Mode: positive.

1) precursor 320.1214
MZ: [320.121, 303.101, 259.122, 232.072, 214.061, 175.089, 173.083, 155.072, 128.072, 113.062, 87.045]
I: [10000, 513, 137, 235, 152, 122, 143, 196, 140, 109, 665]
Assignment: Likely formula C13H19N3O5 ([M+Na]+, ion C13H19N3NaO5+). This scan alone may not settle the call. Confidence 0.86. RT = 2.2 min.
Fragment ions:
  320.121 C13H19N3NaO5+ (precursor)
  128.072 C6H10NO2+
  113.062 C6H9O2+
  87.045 C4H7O2+

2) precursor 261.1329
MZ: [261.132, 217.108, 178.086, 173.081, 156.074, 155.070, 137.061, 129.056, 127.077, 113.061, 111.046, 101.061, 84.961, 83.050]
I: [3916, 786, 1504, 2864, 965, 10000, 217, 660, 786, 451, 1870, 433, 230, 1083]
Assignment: Reads as magnesium adduct ion (MgC12H19N3O2+). Confidence 0.65. RT = 2.3 min

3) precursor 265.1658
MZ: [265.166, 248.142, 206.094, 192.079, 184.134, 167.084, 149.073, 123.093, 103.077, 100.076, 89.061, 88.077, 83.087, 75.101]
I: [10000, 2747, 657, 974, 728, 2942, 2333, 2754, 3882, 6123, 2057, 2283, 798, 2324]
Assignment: Likely formula C13H20N4O2 ([M+H]+, ion C13H21N4O2+). Confidence 0.84. RT = 2.3 min.
Fragment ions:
  265.166 C13H21N4O2+ (precursor)
  248.142 C13H18N3O2+ (NH3 lost)
  206.094 C10H12N3O2+ (C3H9N lost)
  192.079 C9H10N3O2+ (C4H11N lost)
  184.134 C10H18NO2+ (C3H3N3 lost)
  167.084 C8H11N2O2+ (C5H10N2 lost)
  149.073 C8H9N2O+
  123.093 C7H11N2+
  103.077 C5H11O2+
  100.076 C5H10NO+
  88.077 C4H10NO+
  83.087 C6H11+

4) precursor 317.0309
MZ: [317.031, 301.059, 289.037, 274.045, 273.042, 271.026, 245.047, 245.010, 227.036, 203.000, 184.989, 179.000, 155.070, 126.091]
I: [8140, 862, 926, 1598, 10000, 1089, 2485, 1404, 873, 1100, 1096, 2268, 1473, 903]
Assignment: Formula candidates: C12H13O8S+ (score 0.43, explains 82%). Losses from the precursor: CO2 to 273.042, CH2O2 to 271.026, C5H8O4 to 184.989. RT = 2.4 min

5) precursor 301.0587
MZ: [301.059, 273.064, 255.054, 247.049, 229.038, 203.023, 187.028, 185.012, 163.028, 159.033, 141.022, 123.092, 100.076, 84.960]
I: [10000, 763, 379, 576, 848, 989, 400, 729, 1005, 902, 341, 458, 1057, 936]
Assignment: Likely metal adduct ion. Confidence 0.79. RT = 2.4 min

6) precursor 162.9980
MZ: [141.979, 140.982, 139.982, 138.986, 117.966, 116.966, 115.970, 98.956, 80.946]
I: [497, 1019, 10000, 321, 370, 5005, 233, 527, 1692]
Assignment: Likely inorganic or metal-containing ion. Confidence 0.80. RT = 2.2 min

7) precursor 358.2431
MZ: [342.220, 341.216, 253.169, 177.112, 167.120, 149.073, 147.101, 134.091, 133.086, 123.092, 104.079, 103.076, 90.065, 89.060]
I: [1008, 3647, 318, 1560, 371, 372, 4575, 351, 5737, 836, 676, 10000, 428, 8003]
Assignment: Likely COCCOCCOCCOCCOCCOCCOCCO (C15H32O8, [M+NH4]+). Confidence 0.76. RT = 2.4 min.
Structure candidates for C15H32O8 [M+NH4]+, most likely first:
  COCCOCCOCCOCCOCCOCCOCCO: 76%
  none of these: 24%
Fragment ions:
  341.216 C15H33O8+ (NH3 lost)
  177.112 C8H17O4+
  147.101 C7H15O3+
  103.076 C5H11O2+
  89.060 C4H9O2+

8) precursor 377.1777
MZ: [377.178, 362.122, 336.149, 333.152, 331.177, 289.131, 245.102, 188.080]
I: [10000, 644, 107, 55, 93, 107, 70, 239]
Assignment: The ion is C15H30NaO9+. This ion alone may not settle the call. RT = 2.3 min

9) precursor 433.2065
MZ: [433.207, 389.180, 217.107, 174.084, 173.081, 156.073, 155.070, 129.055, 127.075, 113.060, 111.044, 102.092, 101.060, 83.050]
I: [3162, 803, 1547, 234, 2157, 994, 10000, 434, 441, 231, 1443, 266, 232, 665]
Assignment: Tentatively 1,4,7,14,17,20-hexaoxacyclohexacosane-8,13,21,26-tetrone, O=C1CCCCC(=O)OCCOCCOC(=O)CCCCC(=O)OCCOCCO1 (C20H32O10, [M+H]+). Confidence 0.67. RT = 2.3 min.
Structure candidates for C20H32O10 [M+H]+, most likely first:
  1,4,7,14,17,20-hexaoxacyclohexacosane-8,13,21,26-tetrone, O=C1CCCCC(=O)OCCOCCOC(=O)CCCCC(=O)OCCOCCO1: 67%
  none of these: 33%
Fragment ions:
  433.207 C20H33O10+ (precursor)
  389.180 C18H29O9+ (C2H4O lost)
  217.107 C10H17O5+
  129.055 C6H9O3+
  127.075 C7H11O2+
  111.044 C6H7O2+
  83.050 C5H7O+

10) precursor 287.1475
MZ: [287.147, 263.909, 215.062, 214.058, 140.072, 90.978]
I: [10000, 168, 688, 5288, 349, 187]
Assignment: Best ion formula, uncertain: C13H20N4NaO2+. This ion alone may not settle the call. Confidence 0.77. RT = 2.3 min.
Fragment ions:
  287.147 C13H20N4NaO2+ (precursor)
  214.058 C9H9N3NaO2+ (C4H11N lost)
  140.072 C7H10NO2+

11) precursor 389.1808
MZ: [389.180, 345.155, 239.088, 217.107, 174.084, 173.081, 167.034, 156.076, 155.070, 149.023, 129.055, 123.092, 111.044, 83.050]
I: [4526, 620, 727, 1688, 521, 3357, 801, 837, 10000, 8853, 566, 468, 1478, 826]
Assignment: Tentatively 1,4,7,14,17-pentaoxacyclotricosane-8,13,18,23-tetrone, O=C1CCCCC(=O)OCCOC(=O)CCCCC(=O)OCCOCCO1 (C18H28O9, [M+H]+). Confidence 0.65. RT = 2.4 min.
Structure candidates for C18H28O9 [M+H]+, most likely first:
  1,4,7,14,17-pentaoxacyclotricosane-8,13,18,23-tetrone, O=C1CCCCC(=O)OCCOC(=O)CCCCC(=O)OCCOCCO1: 65%
  none of these: 35%
Fragment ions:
  389.180 C18H29O9+ (precursor)
  345.155 C16H25O8+ (C2H4O lost)
  217.107 C10H17O5+
  167.034 C8H7O4+
  149.023 C8H5O3+
  129.055 C6H9O3+
  111.044 C6H7O2+
  83.050 C5H7O+

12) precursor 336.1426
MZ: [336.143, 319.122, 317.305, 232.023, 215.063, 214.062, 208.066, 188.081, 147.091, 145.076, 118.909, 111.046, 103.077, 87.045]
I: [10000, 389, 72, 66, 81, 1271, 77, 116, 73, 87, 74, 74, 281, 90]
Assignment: Best ion formula, uncertain: C16H19N5NaO2+. This ion alone may not settle the call. Confidence 0.74. RT = 2.2 min.
Fragment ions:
  336.143 C16H19N5NaO2+ (precursor)
  145.076 C9H9N2+
  111.046 C6H7O2+
  103.077 C5H11O2+
  87.045 C4H7O2+

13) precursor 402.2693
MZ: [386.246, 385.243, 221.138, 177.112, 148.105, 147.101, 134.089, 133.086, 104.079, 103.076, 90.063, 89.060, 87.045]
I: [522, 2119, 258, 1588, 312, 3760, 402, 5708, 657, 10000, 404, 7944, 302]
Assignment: Likely COCCOCCOCCOCCOCCOCCOCCOCCO (C17H36O9, [M+NH4]+). Class: Organooxygen compounds. Confidence 0.77. RT = 2.4 min.
Structure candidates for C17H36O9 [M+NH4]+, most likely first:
  COCCOCCOCCOCCOCCOCCOCCOCCO: 77%
  none of these: 23%
Fragment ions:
  385.243 C17H37O9+ (NH3 lost)
  177.112 C8H17O4+
  147.101 C7H15O3+
  103.076 C5H11O2+
  89.060 C4H9O2+

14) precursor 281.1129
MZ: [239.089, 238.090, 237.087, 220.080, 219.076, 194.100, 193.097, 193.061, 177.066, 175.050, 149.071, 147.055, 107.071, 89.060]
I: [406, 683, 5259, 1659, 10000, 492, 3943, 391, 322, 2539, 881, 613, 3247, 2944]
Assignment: Best ion formula, uncertain: C13H17N2O5+. This ion alone may not settle the call. Confidence 0.62. RT = 2.3 min.
Fragment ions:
  237.087 C11H13N2O4+ (C2H4O lost)
  219.076 C11H11N2O3+ (C2H6O2 lost)
  193.097 C10H13N2O2+ (C3H4O3 lost)
  175.050 C9H7N2O2+
  149.071 C8H9N2O+
  147.055 C8H7N2O+
  107.071 C4H11O3+
  89.060 C4H9O2+

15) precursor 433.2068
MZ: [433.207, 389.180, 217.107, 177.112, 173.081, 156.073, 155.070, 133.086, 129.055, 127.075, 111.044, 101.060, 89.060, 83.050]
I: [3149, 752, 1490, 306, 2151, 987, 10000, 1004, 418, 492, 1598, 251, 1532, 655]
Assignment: Tentatively 1,4,7,14,17,20-hexaoxacyclohexacosane-8,13,21,26-tetrone, O=C1CCCCC(=O)OCCOCCOC(=O)CCCCC(=O)OCCOCCO1 (C20H32O10, [M+H]+). Class: Carboxylic acids and derivatives. Confidence 0.66. RT = 2.2 min.
Structure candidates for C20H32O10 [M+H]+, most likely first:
  1,4,7,14,17,20-hexaoxacyclohexacosane-8,13,21,26-tetrone, O=C1CCCCC(=O)OCCOCCOC(=O)CCCCC(=O)OCCOCCO1: 66%
  none of these: 34%
Fragment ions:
  433.207 C20H33O10+ (precursor)
  389.180 C18H29O9+ (C2H4O lost)
  217.107 C10H17O5+
  129.055 C6H9O3+
  127.075 C7H11O2+
  111.044 C6H7O2+
  89.060 C4H9O2+
  83.050 C5H7O+

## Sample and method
Sample origin: Homo sapiens
Mass spectrometer: Q Exactive
Study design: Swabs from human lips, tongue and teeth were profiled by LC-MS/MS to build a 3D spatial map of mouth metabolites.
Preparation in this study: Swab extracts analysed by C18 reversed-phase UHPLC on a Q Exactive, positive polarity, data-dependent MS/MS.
Method: C18 RP-UHPLC, Q Exactive, positive mode
Material: mouth swab
Title: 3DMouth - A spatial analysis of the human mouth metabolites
Tags: Human, Swab, Mouth, Teeth
